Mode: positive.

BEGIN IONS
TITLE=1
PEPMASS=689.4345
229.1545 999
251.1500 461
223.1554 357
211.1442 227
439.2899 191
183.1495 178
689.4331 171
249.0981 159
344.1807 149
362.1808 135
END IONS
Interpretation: [M+H]+ of C34H56N8O7; a weak lead is CC(C)CC(NC(=O)C1CCCN1C(=O)C(CC(C)C)NC(=O)C1CCCN1C(=O)C(CC(C)C)NC(=O)C(N)Cc1cnc[nH]1)C(=O)O or something close to it. (p = 0.51). RT = 283 s.
Possible structures for C34H56N8O7 [M+H]+ (probability): CC(C)CC(NC(=O)C1CCCN1C(=O)C(CC(C)C)NC(=O)C1CCCN1C(=O)C(CC(C)C)NC(=O)C(N)Cc1cnc[nH]1)C(=O)O, p=0.30; CC(C)CC(N)C(=O)NC(Cc1cnc[nH]1)C(=O)NC(CC(C)C)C(=O)N1CCCC1C(=O)NC(CC(C)C)C(=O)N1CCCC1C(=O)O, p=0.04; none of these, p=0.66

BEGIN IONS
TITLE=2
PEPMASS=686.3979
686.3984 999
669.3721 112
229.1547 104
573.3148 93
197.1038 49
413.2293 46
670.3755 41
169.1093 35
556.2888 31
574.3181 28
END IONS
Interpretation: Precursor loses NH3 to 669.3721. [M+H]+ of C33H51N9O7; a weak lead is CCC(C)C(NC(=O)C1CCCN1C(=O)C(Cc1ccccc1)NC(=O)C1CCCN1C(=O)CNC(=O)C(N)CCCNC(=N)N)C(=O)O or something close to it. Class: Polypeptides. (p = 0.64). RT = 268 s.
Possible structures for C33H51N9O7 [M+H]+ (probability): CCC(C)C(NC(=O)C1CCCN1C(=O)C(Cc1ccccc1)NC(=O)C1CCCN1C(=O)CNC(=O)C(N)CCCNC(=N)N)C(=O)O, p=0.64; CC(C)CC(NC(=O)C1CCCN1C(=O)C(Cc1ccccc1)NC(=O)C1CCCN1C(=O)CNC(=O)C(N)CCCNC(=N)N)C(=O)O (in silico), p=0.03; none of these, p=0.33

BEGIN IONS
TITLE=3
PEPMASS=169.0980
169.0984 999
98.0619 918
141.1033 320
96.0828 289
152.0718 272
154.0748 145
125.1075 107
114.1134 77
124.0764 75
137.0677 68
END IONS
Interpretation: Precursor loses NH3 to 152.0718, CO to 141.1033, CO2 to 125.1075. Fragments with one fitting formula: 125.1075 C7H13N2+. No formula scored well. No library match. RT = 187 s

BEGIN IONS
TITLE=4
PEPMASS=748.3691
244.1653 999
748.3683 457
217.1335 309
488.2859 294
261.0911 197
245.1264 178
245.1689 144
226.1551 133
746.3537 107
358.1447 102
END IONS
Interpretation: Likely CSCCC(NC(=O)C(N)CCC(=O)O)C(=O)N1CCCC1C(=O)NC(Cc1ccccc1)C(=O)N1CCCC1C(=O)NC(CCCCN)C(=O)O or a close isomer (C35H53N7O9S, [M+H]+). Class: Polypeptides. (p = 0.75). RT = 250 s.
Possible structures for C35H53N7O9S [M+H]+ (probability): CSCCC(NC(=O)C(N)CCC(=O)O)C(=O)N1CCCC1C(=O)NC(Cc1ccccc1)C(=O)N1CCCC1C(=O)NC(CCCCN)C(=O)O, p=0.75; none of these, p=0.25

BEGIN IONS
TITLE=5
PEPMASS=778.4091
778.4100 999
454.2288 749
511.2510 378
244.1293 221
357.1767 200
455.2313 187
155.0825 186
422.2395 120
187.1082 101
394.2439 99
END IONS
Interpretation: C35H56N9O11+; most likely C35H55N9O11 as [M+H]+. No structure assigned. (p = 0.71). RT = 240 s.
Possible structures for C35H55N9O11 [M+H]+ (probability): CC(C)CC(NC(=O)C1CCCN1C(=O)CN)C(=O)NCC(=O)N1CCCC1C(=O)N1CC(O)CC1C(=O)NCC(=O)N1CCCC1C(=O)NC(C)C(=O)O (in silico), p=0.11; none of these, p=0.89

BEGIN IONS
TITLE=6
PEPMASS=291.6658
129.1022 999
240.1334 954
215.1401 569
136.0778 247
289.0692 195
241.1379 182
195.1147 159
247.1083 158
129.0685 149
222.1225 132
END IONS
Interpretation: No formula scored well. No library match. RT = 187 s

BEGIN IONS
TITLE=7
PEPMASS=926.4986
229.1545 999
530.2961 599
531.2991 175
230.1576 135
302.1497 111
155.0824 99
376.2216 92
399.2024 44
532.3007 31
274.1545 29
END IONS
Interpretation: C45H68N9O12+; most likely C45H67N9O12 as [M+H]+. No structure assigned. (p = 0.85). RT = 289 s

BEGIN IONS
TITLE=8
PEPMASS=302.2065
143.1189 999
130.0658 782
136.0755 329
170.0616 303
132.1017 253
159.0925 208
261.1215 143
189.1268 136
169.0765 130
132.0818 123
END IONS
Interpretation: Fragments with one fitting formula: 132.1017 C6H14NO2+. No formula scored well. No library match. RT = 262 s

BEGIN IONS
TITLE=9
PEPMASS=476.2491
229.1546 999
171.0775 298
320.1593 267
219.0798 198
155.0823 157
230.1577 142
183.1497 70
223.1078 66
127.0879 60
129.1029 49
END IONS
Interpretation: Ion formula probably C23H34N5O6+. (p = 0.51). RT = 269 s

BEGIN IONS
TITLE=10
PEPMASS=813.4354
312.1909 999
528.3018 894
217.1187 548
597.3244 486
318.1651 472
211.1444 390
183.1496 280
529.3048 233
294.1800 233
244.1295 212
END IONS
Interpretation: C36H61N8O13+; most likely C36H60N8O13 as [M+H]+. No structure assigned. (p = 0.81). RT = 278 s

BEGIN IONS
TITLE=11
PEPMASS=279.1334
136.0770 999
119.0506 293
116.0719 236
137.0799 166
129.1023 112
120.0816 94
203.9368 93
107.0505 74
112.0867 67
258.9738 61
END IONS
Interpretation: The ion is C14H19N2O4+. This scan alone may not settle the call. RT = 200 s

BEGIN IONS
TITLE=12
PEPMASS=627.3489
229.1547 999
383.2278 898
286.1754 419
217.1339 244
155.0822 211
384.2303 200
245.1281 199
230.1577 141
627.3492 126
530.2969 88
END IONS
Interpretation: Likely Isoleucine, L-prolyl-phenylalanyl-prolylglycyl-prolyl-, CCC(C)C(NC(=O)C1CCCN1C(=O)CNC(=O)C1CCCN1C(=O)C(Cc1ccccc1)NC(=O)C1CCCN1)C(=O)O or a close isomer (C32H46N6O7, [M+H]+). Class: Polypeptides. (p = 0.71). RT = 286 s.
Possible structures for C32H46N6O7 [M+H]+ (probability): Isoleucine, L-prolyl-phenylalanyl-prolylglycyl-prolyl-, CCC(C)C(NC(=O)C1CCCN1C(=O)CNC(=O)C1CCCN1C(=O)C(Cc1ccccc1)NC(=O)C1CCCN1)C(=O)O, p=0.71; CC(C)CC(NC(=O)C1CCCN1C(=O)CNC(=O)C1CCCN1C(=O)C(Cc1ccccc1)NC(=O)C1CCCN1)C(=O)O (in silico), p=0.03; none of these, p=0.26

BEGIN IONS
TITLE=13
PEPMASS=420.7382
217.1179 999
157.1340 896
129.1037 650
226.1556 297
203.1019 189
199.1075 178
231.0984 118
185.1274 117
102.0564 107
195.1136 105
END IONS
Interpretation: Fragments with one fitting formula: 157.1340 C8H17N2O+. No formula scored well. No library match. RT = 215 s

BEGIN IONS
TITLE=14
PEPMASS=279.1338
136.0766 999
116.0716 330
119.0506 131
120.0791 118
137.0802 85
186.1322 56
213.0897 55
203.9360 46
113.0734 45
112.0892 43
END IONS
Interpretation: The ion is C14H19N2O4+. This scan alone may not settle the call. RT = 180 s

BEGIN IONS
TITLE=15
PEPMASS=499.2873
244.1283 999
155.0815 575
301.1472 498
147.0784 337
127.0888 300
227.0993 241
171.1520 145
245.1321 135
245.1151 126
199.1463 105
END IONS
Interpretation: C22H39N6O7+; most likely C22H38N6O7 as [M+H]+. No structure assigned. Class: Polypeptides. (p = 0.81). RT = 190 s.
Possible structures for C22H38N6O7 [M+H]+ (probability): CC(C)C(N)C(=O)NC(C(=O)NCC(=O)N1CCCC1C(=O)NC(CCC(N)=O)C(=O)O)C(C)C (in silico), p=0.17; none of these, p=0.83

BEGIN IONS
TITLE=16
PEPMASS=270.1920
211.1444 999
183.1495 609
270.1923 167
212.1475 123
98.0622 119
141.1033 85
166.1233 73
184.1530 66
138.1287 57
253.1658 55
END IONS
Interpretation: C12H24N5O2+; most likely C12H23N5O2 as [M+H]+. No structure assigned. Class: Carboxylic acids and derivatives. This scan alone may not settle the call. (p = 0.92). RT = 198 s.
Possible structures for C12H23N5O2 [M+H]+ (probability): cyclo(L-Leu-Arg), CC(C)CC1NC(=O)C(CCCNC(=N)N)NC1=O, p=0.33; CCC(C)C1NC(=O)C(CCCNC(=N)N)NC1=O (in silico), p=0.07; none of these, p=0.60

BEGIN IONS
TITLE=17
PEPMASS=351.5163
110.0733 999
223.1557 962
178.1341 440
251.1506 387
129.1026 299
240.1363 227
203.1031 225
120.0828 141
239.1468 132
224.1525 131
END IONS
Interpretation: Fragments with one fitting formula: 129.1026 C6H13N2O+. No formula scored well. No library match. RT = 198 s

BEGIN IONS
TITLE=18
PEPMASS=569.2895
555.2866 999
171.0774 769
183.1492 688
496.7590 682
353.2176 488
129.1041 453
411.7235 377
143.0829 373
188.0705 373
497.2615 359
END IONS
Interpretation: Ion formula probably C25H41N6O9+. The call may need more than this one scan. (p = 0.67). RT = 231 s

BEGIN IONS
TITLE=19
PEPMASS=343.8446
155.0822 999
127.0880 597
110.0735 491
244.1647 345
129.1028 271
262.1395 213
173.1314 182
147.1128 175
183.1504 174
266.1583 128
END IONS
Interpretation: Fragments with one fitting formula: 129.1028 C6H13N2O+. No formula scored well. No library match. RT = 202 s

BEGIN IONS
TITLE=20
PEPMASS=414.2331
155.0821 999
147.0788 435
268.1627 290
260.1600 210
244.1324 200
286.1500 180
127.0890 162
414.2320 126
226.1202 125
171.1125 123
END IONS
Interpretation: The ion is C18H32N5O6+. Class: Polypeptides. (p = 0.97). RT = 194 s

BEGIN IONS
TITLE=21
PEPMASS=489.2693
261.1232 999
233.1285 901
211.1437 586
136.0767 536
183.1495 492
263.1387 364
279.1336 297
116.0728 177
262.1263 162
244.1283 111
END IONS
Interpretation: [M+H]+ of C25H36N4O6; a weak lead is CC(C)CC(N)C(=O)N1CCCC1C(=O)NC(Cc1ccc(O)cc1)C(=O)N1CCCC1C(=O)O or something close to it. Class: Polypeptides. (p = 0.52). RT = 262 s.
Possible structures for C25H36N4O6 [M+H]+ (probability): CC(C)CC(N)C(=O)N1CCCC1C(=O)NC(Cc1ccc(O)cc1)C(=O)N1CCCC1C(=O)O, p=0.34; CCC(C)C(N)C(=O)N1CCCC1C(=O)NC(Cc1ccc(O)cc1)C(=O)N1CCCC1C(=O)O (in silico), p=0.06; none of these, p=0.60

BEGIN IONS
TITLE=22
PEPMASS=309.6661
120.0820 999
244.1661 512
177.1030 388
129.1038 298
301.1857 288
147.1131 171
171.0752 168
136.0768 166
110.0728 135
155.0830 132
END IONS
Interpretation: No formula scored well. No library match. RT = 217 s

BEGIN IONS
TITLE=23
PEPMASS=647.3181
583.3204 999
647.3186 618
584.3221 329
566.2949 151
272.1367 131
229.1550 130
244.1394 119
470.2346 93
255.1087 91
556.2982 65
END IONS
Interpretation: Ion formula probably C26H47N8O9S+. RT = 207 s

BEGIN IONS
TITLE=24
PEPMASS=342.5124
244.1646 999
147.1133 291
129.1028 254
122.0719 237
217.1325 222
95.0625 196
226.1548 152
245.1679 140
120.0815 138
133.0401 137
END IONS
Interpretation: Fragments with one fitting formula: 129.1028 C6H13N2O+. No formula scored well. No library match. RT = 226 s

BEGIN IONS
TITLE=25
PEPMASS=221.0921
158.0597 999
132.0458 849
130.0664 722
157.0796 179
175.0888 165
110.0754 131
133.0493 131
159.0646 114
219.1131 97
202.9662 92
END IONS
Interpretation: The ion is C11H13N2O3+. This scan alone may not settle the call. RT = 184 s

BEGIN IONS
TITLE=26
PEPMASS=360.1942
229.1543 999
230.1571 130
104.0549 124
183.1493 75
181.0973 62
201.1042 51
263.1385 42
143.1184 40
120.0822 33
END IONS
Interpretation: C16H30N3O4S+; most likely C16H29N3O4S as [M+H]+. No structure assigned. (p = 0.93). RT = 254 s.
Possible structures for C16H29N3O4S [M+H]+ (probability): Met-Pro-Ile, CCC(C)C(NC(=O)C1CCCN1C(=O)C(N)CCSC)C(=O)O, p=0.26; Met-Pro-Leu, CSCCC(N)C(=O)N1CCCC1C(=O)NC(CC(C)C)C(=O)O, p=0.21; none of these, p=0.53

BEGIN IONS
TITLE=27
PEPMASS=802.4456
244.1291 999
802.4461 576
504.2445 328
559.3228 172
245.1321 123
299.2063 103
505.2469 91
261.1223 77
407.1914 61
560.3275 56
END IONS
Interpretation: [M+H]+ of C38H59N9O10; a weak lead is CC(NC(=O)C(N)CCCCN)C(=O)NC(C(=O)N1CCCC1C(=O)NC(Cc1ccc(O)cc1)C(=O)N1CCCC1C(=O)NC(CCC(N)=O)C(=O)O)C(C)C or something close to it. Class: Carboxylic acids and derivatives. (p = 0.52). RT = 225 s.
Possible structures for C38H59N9O10 [M+H]+ (probability): CC(NC(=O)C(N)CCCCN)C(=O)NC(C(=O)N1CCCC1C(=O)NC(Cc1ccc(O)cc1)C(=O)N1CCCC1C(=O)NC(CCC(N)=O)C(=O)O)C(C)C, p=0.52; CC(N)C(=O)NC(CCCCN)C(=O)NC(C(=O)N1CCCC1C(=O)NC(Cc1ccc(O)cc1)C(=O)N1CCCC1C(=O)NC(CCC(N)=O)C(=O)O)C(C)C (in silico), p=0.04; none of these, p=0.44

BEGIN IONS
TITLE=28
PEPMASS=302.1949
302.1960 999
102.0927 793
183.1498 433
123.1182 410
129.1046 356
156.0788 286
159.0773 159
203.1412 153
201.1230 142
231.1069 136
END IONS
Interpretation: Ion formula probably C15H28NO5+. This scan alone may not settle the call. RT = 177 s

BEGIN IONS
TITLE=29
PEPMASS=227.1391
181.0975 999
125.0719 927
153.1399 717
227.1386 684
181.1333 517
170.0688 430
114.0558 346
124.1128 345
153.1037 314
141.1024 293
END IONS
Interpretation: Precursor loses CH2O2 to 181.1333, C2H6O to 181.0975, C2H2O3 to 153.1399. The ion is C11H19N2O3+. This scan alone may not settle the call. RT = 266 s

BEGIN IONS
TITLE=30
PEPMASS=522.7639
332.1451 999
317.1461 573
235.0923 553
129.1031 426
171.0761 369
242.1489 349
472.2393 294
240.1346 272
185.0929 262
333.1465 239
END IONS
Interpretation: No formula scored well. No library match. RT = 218 s

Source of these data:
Organism: Cutibacterium acnes
MS platform: maXis
Study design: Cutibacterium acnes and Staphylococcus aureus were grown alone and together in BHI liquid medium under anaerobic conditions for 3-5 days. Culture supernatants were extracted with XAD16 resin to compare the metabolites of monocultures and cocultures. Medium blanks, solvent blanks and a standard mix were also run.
Setting: anaerobic culture
Treatment: monoculture
Strain: KPA171202
Medium: BHI liquid medium
Material: culture supernatant XAD16 extract
Method: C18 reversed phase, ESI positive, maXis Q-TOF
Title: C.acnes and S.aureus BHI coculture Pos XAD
